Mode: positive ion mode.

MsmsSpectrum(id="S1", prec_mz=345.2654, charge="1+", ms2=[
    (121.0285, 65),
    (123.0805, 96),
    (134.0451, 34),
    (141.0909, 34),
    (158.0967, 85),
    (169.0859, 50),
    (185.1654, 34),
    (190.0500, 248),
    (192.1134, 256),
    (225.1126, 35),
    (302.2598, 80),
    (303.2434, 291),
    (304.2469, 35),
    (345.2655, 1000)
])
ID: Losses from the precursor: HNCO to 302.2598. By mass alone: 158.0967 C11H12N+, 141.0909 C8H13O2+, 123.0805 C8H11O+. Formula: undetermined. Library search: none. RT = 238 s

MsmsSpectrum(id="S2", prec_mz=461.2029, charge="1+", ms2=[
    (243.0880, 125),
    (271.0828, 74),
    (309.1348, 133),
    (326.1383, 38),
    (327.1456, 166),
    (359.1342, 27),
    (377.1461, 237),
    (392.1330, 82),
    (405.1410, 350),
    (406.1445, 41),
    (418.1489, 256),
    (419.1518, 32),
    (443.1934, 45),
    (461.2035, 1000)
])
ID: Tentative composition C22H29N4O7+. This scan alone may not settle the call. (p = 0.69). RT = 239 s.
Fragment ions: 243.0880: C12H11N4O2+; 271.0828: C13H11N4O3+; 309.1348: C17H17N4O2+; 326.1383: C19H20NO4+; 327.1456: C17H19N4O3+; 359.1342: C17H19N4O5+; 377.1461: C17H21N4O6+ (loss of C5H8O); 392.1330: C17H20N4O7+•; 405.1410: C18H21N4O7+ (loss of C4H8); 418.1489: C19H22N4O7+•; 443.1934: C22H27N4O6+ (loss of H2O); 461.2035: C22H29N4O7+ (precursor)

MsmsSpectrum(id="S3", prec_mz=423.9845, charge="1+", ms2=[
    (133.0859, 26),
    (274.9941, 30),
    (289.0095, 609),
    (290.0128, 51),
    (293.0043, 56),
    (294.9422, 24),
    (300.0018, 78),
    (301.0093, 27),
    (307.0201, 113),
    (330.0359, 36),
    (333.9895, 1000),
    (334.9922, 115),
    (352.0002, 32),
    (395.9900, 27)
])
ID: Ranked ion formulas (unconfirmed): C17H15BrNO5S+ (score 0.30, explains 96%). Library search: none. RT = 240 s

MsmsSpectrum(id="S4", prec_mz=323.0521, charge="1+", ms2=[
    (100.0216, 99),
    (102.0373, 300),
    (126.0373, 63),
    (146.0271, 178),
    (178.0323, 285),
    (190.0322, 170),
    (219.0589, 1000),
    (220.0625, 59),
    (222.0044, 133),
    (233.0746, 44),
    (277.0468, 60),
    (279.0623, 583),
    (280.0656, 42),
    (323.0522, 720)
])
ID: Likely CN1C(C(=O)O)CSC1c1csc(-c2ccccc2O)n1 (C14H14N2O3S2, [M+H]+). Likely class: Carboxylic acids and derivatives. (p = 0.72). RT = 244 s.
Ranked candidates for C14H14N2O3S2 [M+H]+: CN1C(C(=O)O)CSC1c1csc(-c2ccccc2O)n1 0.72; other 0.28
Fragment ions: 100.0216: C4H6NS+; 102.0373: C4H8NS+; 126.0373: C6H8NS+; 146.0271: C5H8NO2S+ (*C1SCC(C(=O)O)N1C); 178.0323: C9H8NOS+ (*c1csc(-c2ccccc2O)n1); 190.0322: C10H8NOS+; 219.0589: C11H11N2OS+; 222.0044: C10H8NOS2+; 233.0746: C12H13N2OS+ (loss of C2H2O2S); 277.0468: C13H13N2OS2+ (loss of CH2O2); 279.0623: C13H15N2OS2+ (loss of CO2); 323.0522: C14H15N2O3S2+ (precursor)

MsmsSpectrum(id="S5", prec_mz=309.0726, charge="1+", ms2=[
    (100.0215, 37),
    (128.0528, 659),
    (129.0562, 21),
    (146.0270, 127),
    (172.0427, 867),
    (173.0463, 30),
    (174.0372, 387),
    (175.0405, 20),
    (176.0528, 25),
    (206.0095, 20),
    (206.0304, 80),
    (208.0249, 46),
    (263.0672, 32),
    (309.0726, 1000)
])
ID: [M+H]+ of C14H16N2O2S2; best candidate, uncertain: CN1C(C(=O)O)CSC1C1CSC(c2ccccc2)=N1. Likely class: Carboxylic acids and derivatives. (p = 0.60). RT = 246 s.
Ranked candidates for C14H16N2O2S2 [M+H]+: CN1C(C(=O)O)CSC1C1CSC(c2ccccc2)=N1 0.60; other 0.40
Fragment ions: 100.0215: C4H6NS+; 128.0528: C6H10NS+; 146.0270: C5H8NO2S+; 172.0427: C7H10NO2S+; 174.0372: C10H8NS+; 206.0304: C7H12NO2S2+; 208.0249: C10H10NS2+; 309.0726: C14H17N2O2S2+ (precursor)

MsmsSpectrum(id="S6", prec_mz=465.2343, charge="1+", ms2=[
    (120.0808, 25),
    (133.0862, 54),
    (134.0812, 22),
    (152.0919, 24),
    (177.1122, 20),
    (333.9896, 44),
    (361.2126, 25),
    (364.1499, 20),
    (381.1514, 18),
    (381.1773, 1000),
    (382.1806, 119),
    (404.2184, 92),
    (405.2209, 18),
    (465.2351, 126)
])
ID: Ranked ion formulas (unconfirmed): C22H33N4O7+ (score 0.54, explains 72%). The first would be C22H32N4O7 as [M+H]+. Assuming C22H33N4O7+: main product ions: 404.2184 C21H30N3O5+, 381.1773 C17H25N4O6+, 133.0862 C6H13O3+. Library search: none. RT = 246 s

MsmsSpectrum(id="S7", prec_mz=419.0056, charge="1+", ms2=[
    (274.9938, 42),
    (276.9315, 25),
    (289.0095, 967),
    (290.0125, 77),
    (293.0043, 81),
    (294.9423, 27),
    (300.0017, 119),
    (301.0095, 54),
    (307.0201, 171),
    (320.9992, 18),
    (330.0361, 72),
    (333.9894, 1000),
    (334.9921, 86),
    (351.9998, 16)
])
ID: Reads as iron adduct ion (FeC17H15O9+). (p = 0.53). RT = 247 s

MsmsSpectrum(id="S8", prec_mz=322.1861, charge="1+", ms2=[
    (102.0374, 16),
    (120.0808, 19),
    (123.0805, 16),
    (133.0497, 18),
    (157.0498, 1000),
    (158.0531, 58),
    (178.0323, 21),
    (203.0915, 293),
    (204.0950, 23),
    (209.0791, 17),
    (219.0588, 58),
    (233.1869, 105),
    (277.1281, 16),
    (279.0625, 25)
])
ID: Ion C14H28NO7+, likely [M+NH4]+ of C14H24O7; structure open. (p = 0.86). RT = 256 s.
Fragment ions: 157.0498: C7H9O4+; 203.0915: C9H15O5+

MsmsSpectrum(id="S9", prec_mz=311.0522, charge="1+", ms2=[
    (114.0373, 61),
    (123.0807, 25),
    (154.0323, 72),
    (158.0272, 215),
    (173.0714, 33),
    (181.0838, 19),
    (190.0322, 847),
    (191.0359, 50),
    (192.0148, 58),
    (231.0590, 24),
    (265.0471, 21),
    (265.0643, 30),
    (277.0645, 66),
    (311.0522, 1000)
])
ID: Likely O=C(O)C1CSC(C2CSC(c3ccccc3O)=N2)N1 (C13H14N2O3S2, [M+H]+). Likely class: Carboxylic acids and derivatives. (p = 0.75). RT = 265 s.
Ranked candidates for C13H14N2O3S2 [M+H]+: O=C(O)C1CSC(C2CSC(c3ccccc3O)=N2)N1 0.75; other 0.25
Fragment ions: 114.0373: C5H8NS+; 154.0323: C7H8NOS+; 158.0272: C6H8NO2S+; 190.0322: C10H8NOS+; 192.0148: C6H10NO2S2+; 277.0645: C13H13N2O3S+ (loss of H2S); 311.0522: C13H15N2O3S2+ (precursor)

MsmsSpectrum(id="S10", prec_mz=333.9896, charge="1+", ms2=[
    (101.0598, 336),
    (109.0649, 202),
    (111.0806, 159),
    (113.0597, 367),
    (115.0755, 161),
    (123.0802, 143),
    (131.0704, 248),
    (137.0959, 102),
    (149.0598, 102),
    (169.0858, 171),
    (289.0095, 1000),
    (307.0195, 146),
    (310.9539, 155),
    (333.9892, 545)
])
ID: By mass alone: 131.0704 C6H11O3+, 123.0802 C8H11O+, 115.0755 C6H11O2+, 113.0597 C6H9O2+, 111.0806 C7H11O+, 109.0649 C7H9O+, 101.0598 C5H9O2+. Formula: undetermined. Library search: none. RT = 267 s

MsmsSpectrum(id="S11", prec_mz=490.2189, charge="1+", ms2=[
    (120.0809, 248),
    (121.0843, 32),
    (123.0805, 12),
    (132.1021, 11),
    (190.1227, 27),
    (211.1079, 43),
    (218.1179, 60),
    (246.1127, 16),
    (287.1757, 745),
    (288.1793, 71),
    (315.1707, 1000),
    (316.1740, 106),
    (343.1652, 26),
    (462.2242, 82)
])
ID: Tentative composition C24H32N3O8+. (p = 0.51). RT = 279 s.
Fragment ions: 120.0809: C8H10N+; 211.1079: C10H15N2O3+; 218.1179: C13H16NO2+; 287.1757: C17H23N2O2+; 315.1707: C18H23N2O3+; 462.2242: C23H32N3O7+ (loss of CO)

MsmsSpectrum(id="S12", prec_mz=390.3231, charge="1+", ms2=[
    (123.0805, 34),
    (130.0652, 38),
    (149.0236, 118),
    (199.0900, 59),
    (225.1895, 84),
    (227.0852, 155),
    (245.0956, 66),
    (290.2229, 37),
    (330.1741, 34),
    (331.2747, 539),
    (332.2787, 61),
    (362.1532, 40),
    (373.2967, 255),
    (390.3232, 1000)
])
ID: Tentative composition C22H40N5O+. This scan alone may not settle the call. (p = 0.77). RT = 280 s.
Fragment ions: 123.0805: C8H11O+; 130.0652: C9H8N+; 290.2229: C17H28N3O+; 331.2747: C21H35N2O+ (loss of CH5N3); 373.2967: C22H37N4O+ (loss of NH3); 390.3232: C22H40N5O+ (precursor)

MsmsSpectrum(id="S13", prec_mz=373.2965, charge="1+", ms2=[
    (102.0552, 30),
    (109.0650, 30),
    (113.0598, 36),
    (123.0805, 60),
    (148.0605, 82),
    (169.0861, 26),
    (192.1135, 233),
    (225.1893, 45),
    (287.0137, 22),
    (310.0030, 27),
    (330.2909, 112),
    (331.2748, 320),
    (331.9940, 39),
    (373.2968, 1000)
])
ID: Tentative composition C22H37N4O+. This ion alone may not settle the call. (p = 0.64). RT = 280 s.
Fragment ions: 109.0650: C7H9O+; 123.0805: C8H11O+; 192.1135: C10H14N3O+; 330.2909: C21H36N3+ (loss of HNCO); 331.2748: C21H35N2O+ (loss of CH2N2); 373.2968: C22H37N4O+ (precursor)

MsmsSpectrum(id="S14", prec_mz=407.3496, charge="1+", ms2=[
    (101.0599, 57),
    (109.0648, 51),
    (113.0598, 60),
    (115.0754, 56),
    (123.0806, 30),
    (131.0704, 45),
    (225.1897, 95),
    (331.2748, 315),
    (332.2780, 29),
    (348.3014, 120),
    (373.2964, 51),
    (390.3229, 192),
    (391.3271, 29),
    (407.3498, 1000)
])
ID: Losses from the precursor: NH3 to 390.3229. By mass alone: 131.0704 C6H11O3+, 123.0806 C8H11O+, 115.0754 C6H11O2+, 113.0598 C6H9O2+, 109.0648 C7H9O+, 101.0599 C5H9O2+. Formula: undetermined. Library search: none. RT = 281 s

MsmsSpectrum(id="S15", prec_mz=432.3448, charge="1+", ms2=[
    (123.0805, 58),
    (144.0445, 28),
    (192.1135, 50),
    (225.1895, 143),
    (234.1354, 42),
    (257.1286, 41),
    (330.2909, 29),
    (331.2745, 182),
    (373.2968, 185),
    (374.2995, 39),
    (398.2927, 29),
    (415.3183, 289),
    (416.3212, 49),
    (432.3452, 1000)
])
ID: Losses from the precursor: NH3 to 415.3183. By mass alone: 123.0805 C8H11O+. Formula: undetermined. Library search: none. RT = 281 s

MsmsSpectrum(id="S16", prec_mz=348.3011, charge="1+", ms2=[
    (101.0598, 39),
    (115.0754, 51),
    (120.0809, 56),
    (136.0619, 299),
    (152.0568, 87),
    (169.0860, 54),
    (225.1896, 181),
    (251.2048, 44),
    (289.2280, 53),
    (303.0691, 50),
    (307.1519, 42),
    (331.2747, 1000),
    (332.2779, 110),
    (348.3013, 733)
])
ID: Tentative composition C21H38N3O+. (p = 0.64). RT = 281 s.
Fragment ions: 120.0809: C8H10N+; 289.2280: C18H29N2O+ (loss of C3H9N); 331.2747: C21H35N2O+ (loss of NH3); 348.3013: C21H38N3O+ (precursor)

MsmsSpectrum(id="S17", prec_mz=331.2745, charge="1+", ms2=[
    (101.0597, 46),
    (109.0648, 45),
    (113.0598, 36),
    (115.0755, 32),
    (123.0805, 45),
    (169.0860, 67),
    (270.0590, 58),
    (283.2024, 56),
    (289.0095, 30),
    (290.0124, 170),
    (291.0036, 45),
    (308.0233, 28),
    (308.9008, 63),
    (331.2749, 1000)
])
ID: By mass alone: 123.0805 C8H11O+, 115.0755 C6H11O2+, 113.0598 C6H9O2+, 109.0648 C7H9O+, 101.0597 C5H9O2+. Formula: undetermined. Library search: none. RT = 284 s

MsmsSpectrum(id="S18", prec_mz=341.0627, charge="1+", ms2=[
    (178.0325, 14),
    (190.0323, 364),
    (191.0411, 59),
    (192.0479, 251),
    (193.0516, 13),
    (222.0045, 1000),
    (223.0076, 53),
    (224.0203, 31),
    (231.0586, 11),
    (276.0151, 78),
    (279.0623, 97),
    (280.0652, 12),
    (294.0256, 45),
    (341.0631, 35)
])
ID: Ion C14H17N2O4S2+, likely [M+H]+ of C14H16N2O4S2; structure open. (p = 0.90). RT = 287 s.
Fragment ions: 190.0323: C10H8NOS+; 192.0479: C10H10NOS+; 222.0045: C10H8NOS2+; 276.0151: C13H10NO2S2+ (loss of CH7NO2); 279.0623: C13H15N2OS2+ (loss of CH2O3); 294.0256: C13H12NO3S2+ (loss of CH5NO); 341.0631: C14H17N2O4S2+ (precursor)

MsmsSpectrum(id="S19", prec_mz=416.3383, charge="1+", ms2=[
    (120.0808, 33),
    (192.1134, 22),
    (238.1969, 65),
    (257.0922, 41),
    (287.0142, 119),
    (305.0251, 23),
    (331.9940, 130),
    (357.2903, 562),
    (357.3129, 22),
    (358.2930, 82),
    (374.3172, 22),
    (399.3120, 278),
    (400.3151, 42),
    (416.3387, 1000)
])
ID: Losses from the precursor: NH3 to 399.3120. By mass alone: 120.0808 C8H10N+. Formula: undetermined. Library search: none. RT = 295 s

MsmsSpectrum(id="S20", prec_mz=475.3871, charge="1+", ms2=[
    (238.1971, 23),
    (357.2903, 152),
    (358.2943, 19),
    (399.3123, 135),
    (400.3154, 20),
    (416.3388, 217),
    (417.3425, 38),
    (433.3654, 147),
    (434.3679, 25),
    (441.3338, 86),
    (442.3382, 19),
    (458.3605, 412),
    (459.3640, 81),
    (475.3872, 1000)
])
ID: Losses from the precursor: NH3 to 458.3605. Ranked ion formulas (unconfirmed): C27H52N2NaO3+ (score 0.12, explains 53%); C24H51N4O5+ (score 0.09, explains 67%). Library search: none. RT = 295 s

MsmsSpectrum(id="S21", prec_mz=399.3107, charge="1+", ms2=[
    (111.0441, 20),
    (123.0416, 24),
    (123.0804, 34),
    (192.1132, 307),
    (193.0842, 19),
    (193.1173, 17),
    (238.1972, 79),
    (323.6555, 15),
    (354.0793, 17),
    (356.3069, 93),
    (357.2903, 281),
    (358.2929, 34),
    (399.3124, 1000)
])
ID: By mass alone: 123.0804 C8H11O+, 111.0441 C6H7O2+. Formula: undetermined. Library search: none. RT = 295 s

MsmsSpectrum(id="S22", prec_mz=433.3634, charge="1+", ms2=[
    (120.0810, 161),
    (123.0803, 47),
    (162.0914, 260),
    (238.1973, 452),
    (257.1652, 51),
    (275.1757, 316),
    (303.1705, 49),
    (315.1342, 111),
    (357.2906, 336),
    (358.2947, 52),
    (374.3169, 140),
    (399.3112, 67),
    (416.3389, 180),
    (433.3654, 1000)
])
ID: By mass alone: 123.0803 C8H11O+, 120.0810 C8H10N+. Often a marker: 120.0810 (phenylalanine immonium); isomers are possible. Formula: undetermined. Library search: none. RT = 295 s

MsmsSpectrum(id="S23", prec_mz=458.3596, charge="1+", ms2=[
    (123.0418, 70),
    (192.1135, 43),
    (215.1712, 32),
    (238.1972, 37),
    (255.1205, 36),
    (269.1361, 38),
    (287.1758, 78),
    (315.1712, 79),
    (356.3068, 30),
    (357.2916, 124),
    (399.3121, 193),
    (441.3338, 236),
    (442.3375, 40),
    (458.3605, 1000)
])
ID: Losses from the precursor: NH3 to 441.3338. Ranked ion formulas (unconfirmed): C24H48N3O5+ (score 0.96, explains 47%). The first would be C24H47N3O5 as [M+H]+. Assuming C24H48N3O5+: peaks explained: 441.3338 C24H45N2O5+, 399.3121 C23H43O5+, 357.2916 C23H37N2O+, 356.3068 C23H38N3+, 192.1135 C10H14N3O+. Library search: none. RT = 296 s

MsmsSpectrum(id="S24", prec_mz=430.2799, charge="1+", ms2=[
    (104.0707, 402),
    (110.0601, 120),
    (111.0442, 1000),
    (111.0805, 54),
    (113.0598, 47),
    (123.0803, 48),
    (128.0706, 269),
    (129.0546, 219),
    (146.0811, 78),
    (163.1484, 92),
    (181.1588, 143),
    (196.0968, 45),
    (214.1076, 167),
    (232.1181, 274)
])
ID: Tentative composition C22H40NO7+. (p = 0.67). RT = 299 s.
Fragment ions: 104.0707: C4H10NO2+; 110.0601: C6H8NO+; 111.0442: C6H7O2+; 111.0805: C7H11O+; 113.0598: C6H9O2+; 123.0803: C8H11O+; 128.0706: C6H10NO2+; 129.0546: C6H9O3+; 146.0811: C6H12NO3+; 163.1484: C12H19+; 181.1588: C12H21O+; 196.0968: C10H14NO3+; 214.1076: C10H16NO4+; 232.1181: C10H18NO5+

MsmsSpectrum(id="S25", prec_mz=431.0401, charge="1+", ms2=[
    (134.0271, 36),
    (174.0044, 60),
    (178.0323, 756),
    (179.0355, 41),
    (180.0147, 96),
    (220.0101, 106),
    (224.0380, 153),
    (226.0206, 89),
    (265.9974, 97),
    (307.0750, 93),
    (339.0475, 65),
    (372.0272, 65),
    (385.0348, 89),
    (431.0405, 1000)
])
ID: Tentative composition C16H19N2O6S3+. (p = 0.83). RT = 305 s.
Fragment ions: 134.0271: C4H8NO2S+; 178.0323: C9H8NOS+; 180.0147: C5H10NO2S2+; 220.0101: C7H10NO3S2+; 224.0380: C10H10NO3S+; 226.0206: C6H12NO4S2+; 265.9974: C8H12NO3S3+; 307.0750: C14H15N2O4S+; 339.0475: C14H15N2O4S2+ (loss of C2H4O2S); 385.0348: C15H17N2O4S3+ (loss of CH2O2); 431.0405: C16H19N2O6S3+ (precursor)

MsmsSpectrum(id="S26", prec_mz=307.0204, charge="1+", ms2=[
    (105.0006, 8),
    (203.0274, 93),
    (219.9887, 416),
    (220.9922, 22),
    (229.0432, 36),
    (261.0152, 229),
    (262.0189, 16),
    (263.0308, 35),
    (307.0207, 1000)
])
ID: [M+H]+ of C13H10N2O3S2; best candidate, uncertain: O=C(O)C1CSC(c2csc(-c3ccccc3O)n2)=N1. (p = 0.54). RT = 306 s.
Ranked candidates for C13H10N2O3S2 [M+H]+: O=C(O)C1CSC(c2csc(-c3ccccc3O)n2)=N1 0.54; C=COc1ccc2nc(C3=NC(C(=O)O)CS3)sc2c1 0.06; O=C(O)C1CSC(C=Cc2nc3ccc(O)cc3s2)=N1 0.03; other 0.37
Fragment ions: 203.0274: C10H7N2OS+; 219.9887: C10H6NOS2+ (loss of C3H5NO2); 229.0432: C12H9N2OS+ (loss of CH2O2S); 261.0152: C12H9N2OS2+ (loss of CH2O2); 263.0308: C12H11N2OS2+ (loss of CO2); 307.0207: C13H11N2O3S2+ (precursor)

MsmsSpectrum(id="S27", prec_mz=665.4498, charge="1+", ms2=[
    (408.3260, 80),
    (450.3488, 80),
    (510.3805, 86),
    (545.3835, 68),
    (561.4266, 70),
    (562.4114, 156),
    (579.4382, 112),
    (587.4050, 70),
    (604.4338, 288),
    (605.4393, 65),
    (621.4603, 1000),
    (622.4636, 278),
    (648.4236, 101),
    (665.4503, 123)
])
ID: Losses from the precursor: NH3 to 648.4236, CO2 to 621.4603. Ranked ion formulas (unconfirmed): C35H61N4O8+ (score 0.37, explains 86%). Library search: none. RT = 307 s

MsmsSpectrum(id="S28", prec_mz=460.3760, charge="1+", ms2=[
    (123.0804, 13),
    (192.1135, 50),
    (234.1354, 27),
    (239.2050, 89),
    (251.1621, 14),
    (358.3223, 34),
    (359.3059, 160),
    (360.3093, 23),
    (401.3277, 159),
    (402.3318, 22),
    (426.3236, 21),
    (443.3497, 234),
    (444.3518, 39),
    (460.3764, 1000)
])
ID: Losses from the precursor: NH3 to 443.3497. By mass alone: 123.0804 C8H11O+. Ranked ion formulas (unconfirmed): C24H50N3O5+ (score 0.29, explains 64%). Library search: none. RT = 318 s

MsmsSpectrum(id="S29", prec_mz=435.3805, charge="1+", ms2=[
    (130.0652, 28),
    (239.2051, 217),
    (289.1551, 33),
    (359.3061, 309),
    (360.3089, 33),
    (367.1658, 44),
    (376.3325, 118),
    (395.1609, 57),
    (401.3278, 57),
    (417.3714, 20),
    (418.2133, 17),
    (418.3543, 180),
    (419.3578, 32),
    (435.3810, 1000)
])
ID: Losses from the precursor: NH3 to 418.3543. By mass alone: 130.0652 C9H8N+. Formula: undetermined. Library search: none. RT = 318 s

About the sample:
Source: Pseudomonas sp. GV058
MS platform: Q Exactive
Study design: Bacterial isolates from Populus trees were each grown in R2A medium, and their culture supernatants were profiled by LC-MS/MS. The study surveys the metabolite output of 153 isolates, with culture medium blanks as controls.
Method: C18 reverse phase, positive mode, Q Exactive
Material: culture supernatant
Medium: R2A
Extract: methanol-water (1:1)
Strain: Pseudomonas sp. GV058
Data set: Populus trees 153 microbial isolates
Keywords: Populus tree, Plant-microbiome
Accession: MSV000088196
